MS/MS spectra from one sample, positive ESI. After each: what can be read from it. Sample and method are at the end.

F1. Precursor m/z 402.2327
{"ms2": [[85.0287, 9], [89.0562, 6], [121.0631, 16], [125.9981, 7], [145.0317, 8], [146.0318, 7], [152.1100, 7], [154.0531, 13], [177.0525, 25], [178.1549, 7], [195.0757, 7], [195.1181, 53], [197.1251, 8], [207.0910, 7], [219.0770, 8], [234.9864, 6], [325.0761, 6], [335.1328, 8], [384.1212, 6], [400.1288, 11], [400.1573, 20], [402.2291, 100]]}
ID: Fragments with one fitting formula: 85.0287 C4H5O2+. It comes off at 74 s.

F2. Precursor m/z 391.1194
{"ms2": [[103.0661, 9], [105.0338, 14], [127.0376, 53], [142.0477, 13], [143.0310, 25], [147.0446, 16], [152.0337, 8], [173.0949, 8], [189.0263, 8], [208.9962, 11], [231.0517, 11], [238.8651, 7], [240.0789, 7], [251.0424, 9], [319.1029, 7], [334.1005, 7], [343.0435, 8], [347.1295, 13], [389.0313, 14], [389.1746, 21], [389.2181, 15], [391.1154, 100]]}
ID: Neutral losses: CO2 to 347.1295. It comes off at 69 s.

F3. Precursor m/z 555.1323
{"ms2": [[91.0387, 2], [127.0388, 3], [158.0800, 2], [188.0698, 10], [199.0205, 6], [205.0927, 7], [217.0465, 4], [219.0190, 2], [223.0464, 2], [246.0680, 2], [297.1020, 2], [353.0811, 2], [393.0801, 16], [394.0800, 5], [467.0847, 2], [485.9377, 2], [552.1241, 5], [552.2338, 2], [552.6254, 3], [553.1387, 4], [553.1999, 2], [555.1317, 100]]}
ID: Neutral losses: C6H10O5 to 393.0801. Fragments with one fitting formula: 91.0387 C3H7O3+. It comes off at 78 s.

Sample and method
Organism: Citrus sinensis
Acquired on: maXis 4G
Study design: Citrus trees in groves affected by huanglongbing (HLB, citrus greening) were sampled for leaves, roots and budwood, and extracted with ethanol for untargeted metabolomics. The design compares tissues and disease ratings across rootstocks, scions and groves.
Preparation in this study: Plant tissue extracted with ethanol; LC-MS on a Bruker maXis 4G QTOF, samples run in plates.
Genotype: rootstock: Sour Orange
Health: Sick
Strain: Parson Brown
Hlb disease rating: 3.5
Material: Leaf
Study: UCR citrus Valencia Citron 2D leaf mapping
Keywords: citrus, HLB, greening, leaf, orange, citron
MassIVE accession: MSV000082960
